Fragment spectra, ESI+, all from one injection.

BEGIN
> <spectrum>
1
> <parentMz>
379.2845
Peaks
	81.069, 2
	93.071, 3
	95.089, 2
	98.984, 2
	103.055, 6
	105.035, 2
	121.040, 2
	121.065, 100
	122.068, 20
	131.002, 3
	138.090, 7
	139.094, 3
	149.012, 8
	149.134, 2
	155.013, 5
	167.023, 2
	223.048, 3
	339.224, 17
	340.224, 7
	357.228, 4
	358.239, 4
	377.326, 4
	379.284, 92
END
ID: Tentative composition C23H39O4+. A better scan would help confirm this. Eluted at 8.1 min.
Peak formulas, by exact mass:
  379.284 = C23H39O4+ precursor
  121.065 = C8H9O+
  103.055 = C8H7+

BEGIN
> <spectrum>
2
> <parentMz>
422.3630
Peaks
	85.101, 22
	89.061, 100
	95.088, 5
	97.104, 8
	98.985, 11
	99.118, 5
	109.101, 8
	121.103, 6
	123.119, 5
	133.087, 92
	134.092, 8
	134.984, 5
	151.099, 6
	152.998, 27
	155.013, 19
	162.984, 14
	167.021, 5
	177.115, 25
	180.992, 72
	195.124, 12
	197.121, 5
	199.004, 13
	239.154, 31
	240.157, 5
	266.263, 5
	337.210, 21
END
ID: Low-mass fragments fit 121.103 C9H13+, 95.088 C7H11+, 89.061 C4H9O2+, 85.101 C6H13+. Possible markers: 89.061 (polyethylene glycol unit). Eluted at 7.6 min.

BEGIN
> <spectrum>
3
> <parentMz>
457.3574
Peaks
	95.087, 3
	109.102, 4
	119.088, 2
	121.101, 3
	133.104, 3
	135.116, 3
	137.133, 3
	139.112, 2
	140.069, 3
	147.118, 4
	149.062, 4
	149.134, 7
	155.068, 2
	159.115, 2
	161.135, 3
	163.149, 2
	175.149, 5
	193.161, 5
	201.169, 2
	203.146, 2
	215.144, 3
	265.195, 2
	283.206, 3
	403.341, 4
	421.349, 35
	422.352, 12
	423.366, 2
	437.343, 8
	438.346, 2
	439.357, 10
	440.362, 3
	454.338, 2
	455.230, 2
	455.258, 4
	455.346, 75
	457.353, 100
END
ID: Tentative composition C30H47O3+. The selected precursor is its M+2 isotope peak. Eluted at 8.0 min.

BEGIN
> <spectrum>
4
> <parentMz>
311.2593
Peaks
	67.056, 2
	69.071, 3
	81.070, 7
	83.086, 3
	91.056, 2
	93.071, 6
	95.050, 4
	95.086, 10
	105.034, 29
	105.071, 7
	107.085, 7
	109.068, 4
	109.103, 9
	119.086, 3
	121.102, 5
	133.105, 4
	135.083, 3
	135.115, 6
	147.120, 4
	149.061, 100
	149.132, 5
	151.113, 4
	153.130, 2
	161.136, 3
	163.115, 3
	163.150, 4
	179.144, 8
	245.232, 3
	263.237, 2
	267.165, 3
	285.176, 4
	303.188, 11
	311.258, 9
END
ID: Tentative composition C19H35O3+. This ion alone may not settle the call. Eluted at 7.7 min.

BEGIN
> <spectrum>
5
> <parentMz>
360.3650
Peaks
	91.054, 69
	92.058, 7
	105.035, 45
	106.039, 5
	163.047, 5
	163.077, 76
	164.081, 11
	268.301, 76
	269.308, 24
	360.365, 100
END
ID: The ion is C25H46N+. Eluted at 8.3 min.

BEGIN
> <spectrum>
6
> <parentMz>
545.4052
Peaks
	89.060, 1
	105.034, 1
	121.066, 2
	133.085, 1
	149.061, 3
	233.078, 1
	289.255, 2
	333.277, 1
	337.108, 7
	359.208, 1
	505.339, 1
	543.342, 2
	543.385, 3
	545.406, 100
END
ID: Tentative composition C28H58NaO8+. This ion alone may not settle the call. Eluted at 8.0 min.

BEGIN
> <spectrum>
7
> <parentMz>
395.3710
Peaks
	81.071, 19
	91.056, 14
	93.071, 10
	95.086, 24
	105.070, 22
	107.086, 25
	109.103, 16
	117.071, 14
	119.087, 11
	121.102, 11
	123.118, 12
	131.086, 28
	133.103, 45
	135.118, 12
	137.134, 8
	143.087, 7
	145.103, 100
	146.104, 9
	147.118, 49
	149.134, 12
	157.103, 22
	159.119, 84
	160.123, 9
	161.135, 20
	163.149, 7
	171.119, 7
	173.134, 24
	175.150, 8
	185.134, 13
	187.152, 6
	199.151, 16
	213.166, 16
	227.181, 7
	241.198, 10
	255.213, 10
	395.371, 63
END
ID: Ion C29H47+, likely [M+H-2H2O]+ of C29H50O2; structure open. Eluted at 7.8 min.
Peak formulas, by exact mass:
  395.371 = C29H47+ precursor
  255.213 = C19H27+
  241.198 = C18H25+
  227.181 = C17H23+
  213.166 = C16H21+
  199.151 = C15H19+
  185.134 = C14H17+
  175.150 = C13H19+
  173.134 = C13H17+
  171.119 = C13H15+
  163.149 = C12H19+
  159.119 = C12H15+
  157.103 = C12H13+
  149.134 = C11H17+
  147.118 = C11H15+
  145.103 = C11H13+
  143.087 = C11H11+
  137.134 = C10H17+
  135.118 = C10H15+
  133.103 = C10H13+
  131.086 = C10H11+
  123.118 = C9H15+
  121.102 = C9H13+
  119.087 = C9H11+
  117.071 = C9H9+
  109.103 = C8H13+
  107.086 = C8H11+
  105.070 = C8H9+
  95.086 = C7H11+
  93.071 = C7H9+
  91.056 = C7H7+
  81.071 = C6H9+

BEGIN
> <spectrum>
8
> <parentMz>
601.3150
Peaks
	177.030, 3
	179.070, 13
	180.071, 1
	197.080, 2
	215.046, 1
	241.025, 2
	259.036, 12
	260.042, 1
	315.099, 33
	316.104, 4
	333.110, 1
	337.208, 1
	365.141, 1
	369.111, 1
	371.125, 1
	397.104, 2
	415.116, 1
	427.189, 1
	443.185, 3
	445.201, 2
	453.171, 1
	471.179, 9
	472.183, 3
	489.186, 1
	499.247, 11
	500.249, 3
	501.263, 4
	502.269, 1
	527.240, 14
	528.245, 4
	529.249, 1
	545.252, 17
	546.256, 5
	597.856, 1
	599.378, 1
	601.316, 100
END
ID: Ion C28H51NaO10P+, likely [M+Na]+ of C28H51O10P; structure open. A better scan would help confirm this. Eluted at 8.2 min.
Peak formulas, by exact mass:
  601.316 = C28H51NaO10P+ precursor
  545.252 = C24H43NaO10P+ loss of C4H8
  527.240 = C24H41NaO9P+ loss of C4H10O
  489.186 = C20H35NaO10P+
  471.179 = C20H33NaO9P+
  443.185 = C19H33NaO8P+

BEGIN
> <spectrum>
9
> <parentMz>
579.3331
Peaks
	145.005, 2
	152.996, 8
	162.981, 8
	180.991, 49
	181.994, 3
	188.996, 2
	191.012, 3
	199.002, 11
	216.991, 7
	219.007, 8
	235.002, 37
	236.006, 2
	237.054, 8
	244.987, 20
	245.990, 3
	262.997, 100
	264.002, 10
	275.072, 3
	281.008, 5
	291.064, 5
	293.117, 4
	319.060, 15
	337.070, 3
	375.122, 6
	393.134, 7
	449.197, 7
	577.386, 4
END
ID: Ion C28H52O10P+, likely [M+H]+ of C28H51O10P; structure open. A better scan would help confirm this. Eluted at 8.2 min.
Structure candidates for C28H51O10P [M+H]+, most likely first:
  CCCCOC(=O)CC(C(=O)OCCCC)P(=O)(OCCCC)C(CC(=O)OCCCC)C(=O)OCCCC (in silico), p=0.13
  not listed, p=0.87
Peak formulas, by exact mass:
  449.197 = C20H34O9P+
  393.134 = C16H26O9P+
  244.987 = C8H6O7P+
  216.991 = C7H6O6P+
  180.991 = C4H6O6P+
  162.981 = C4H4O5P+
  152.996 = C3H6O5P+

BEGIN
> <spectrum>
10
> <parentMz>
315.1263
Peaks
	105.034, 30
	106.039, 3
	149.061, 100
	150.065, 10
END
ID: [M+H]+ of C18H18O5; probably Diethylene glycol dibenzoate, O=C(OCCOCCOC(=O)c1ccccc1)c1ccccc1 or a near isomer. Eluted at 7.9 min.
Structure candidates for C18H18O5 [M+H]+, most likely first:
  Diethylene glycol dibenzoate, O=C(OCCOCCOC(=O)c1ccccc1)c1ccccc1, p=0.45
  not listed, p=0.55
Peak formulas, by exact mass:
  149.061 = C9H9O2+
  105.034 = C7H5O+

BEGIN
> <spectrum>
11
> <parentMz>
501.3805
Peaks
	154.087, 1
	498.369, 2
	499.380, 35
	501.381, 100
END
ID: Tentative composition C26H54NaO7+. This ion alone may not settle the call. Eluted at 7.9 min.

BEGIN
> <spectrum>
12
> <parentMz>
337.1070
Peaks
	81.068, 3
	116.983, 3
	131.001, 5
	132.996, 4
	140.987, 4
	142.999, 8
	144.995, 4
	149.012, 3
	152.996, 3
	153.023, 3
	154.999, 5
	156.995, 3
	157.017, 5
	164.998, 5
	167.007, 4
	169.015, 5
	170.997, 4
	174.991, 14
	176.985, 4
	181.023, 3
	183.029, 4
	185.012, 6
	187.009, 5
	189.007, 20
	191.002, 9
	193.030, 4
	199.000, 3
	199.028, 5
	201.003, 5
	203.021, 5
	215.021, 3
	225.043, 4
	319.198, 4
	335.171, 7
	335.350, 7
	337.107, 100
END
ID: Tentative composition C18H18NaO5+. A better scan would help confirm this. Eluted at 8.1 min.

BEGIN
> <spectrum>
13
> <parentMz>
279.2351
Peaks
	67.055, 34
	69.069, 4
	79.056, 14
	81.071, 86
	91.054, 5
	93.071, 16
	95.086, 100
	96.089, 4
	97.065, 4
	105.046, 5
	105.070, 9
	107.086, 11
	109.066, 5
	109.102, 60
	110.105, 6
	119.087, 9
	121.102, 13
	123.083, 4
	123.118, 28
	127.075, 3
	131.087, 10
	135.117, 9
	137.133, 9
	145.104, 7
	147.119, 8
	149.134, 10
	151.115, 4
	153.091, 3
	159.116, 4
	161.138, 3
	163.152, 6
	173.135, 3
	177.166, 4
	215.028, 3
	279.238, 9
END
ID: Likely the lipid FA 18:3 (C18H30O2, [M+H]+). Eluted at 7.7 min.
Peak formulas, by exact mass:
  149.134 = C11H17+
  147.119 = C11H15+
  137.133 = C10H17+
  135.117 = C10H15+
  131.087 = C10H11+
  123.118 = C9H15+
  121.102 = C9H13+
  119.087 = C9H11+
  109.102 = C8H13+
  109.066 = C7H9O+
  107.086 = C8H11+
  105.070 = C8H9+
  97.065 = C6H9O+
  95.086 = C7H11+
  93.071 = C7H9+
  91.054 = C7H7+
  81.071 = C6H9+
  79.056 = C6H7+
  67.055 = C5H7+

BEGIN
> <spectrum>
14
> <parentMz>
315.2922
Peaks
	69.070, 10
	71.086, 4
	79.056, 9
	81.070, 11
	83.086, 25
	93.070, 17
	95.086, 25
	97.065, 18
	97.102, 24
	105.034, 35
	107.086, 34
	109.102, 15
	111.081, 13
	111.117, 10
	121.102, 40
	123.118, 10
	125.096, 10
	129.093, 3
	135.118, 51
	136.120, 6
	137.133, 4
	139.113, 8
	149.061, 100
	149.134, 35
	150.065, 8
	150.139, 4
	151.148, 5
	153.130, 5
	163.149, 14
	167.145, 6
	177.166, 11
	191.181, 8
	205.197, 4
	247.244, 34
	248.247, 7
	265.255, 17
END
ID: Tentative composition C19H39O3+. This ion alone may not settle the call. Eluted at 8.2 min.
Peak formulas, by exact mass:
  265.255 = C18H33O+ loss of CH6O2
  247.244 = C18H31+ loss of CH8O3
  167.145 = C11H19O+
  163.149 = C12H19+
  151.148 = C11H19+
  149.134 = C11H17+
  139.113 = C9H15O+
  135.118 = C10H15+
  125.096 = C8H13O+
  123.118 = C9H15+
  121.102 = C9H13+
  111.117 = C8H15+
  111.081 = C7H11O+
  109.102 = C8H13+
  107.086 = C8H11+
  97.102 = C7H13+
  97.065 = C6H9O+
  95.086 = C7H11+
  93.070 = C7H9+
  83.086 = C6H11+
  81.070 = C6H9+
  79.056 = C6H7+
  69.070 = C5H9+

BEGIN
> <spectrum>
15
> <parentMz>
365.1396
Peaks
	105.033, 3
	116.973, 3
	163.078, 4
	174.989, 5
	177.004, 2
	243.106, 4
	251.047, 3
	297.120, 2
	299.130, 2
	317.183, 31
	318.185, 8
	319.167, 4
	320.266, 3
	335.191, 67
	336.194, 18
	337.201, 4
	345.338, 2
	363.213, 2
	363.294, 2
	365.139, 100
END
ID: Tentative composition C20H22NaO5+. A better scan would help confirm this. Some main peaks are unassigned, so the spectrum may be mixed. Eluted at 7.7 min.

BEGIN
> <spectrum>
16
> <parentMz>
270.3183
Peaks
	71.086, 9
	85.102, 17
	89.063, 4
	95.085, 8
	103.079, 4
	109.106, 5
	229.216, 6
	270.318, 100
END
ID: Tentative composition C18H40N+. A better scan would help confirm this. Eluted at 7.7 min.

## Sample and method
Organism or sample type: Homo sapiens
Mass spectrometer: maXis
Preparation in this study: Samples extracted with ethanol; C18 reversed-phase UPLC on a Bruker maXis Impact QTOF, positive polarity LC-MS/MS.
Method: C18 RP-UPLC maXis Impact positive mode
Material: feces
Clinical group: healthy late preterm infant
Repository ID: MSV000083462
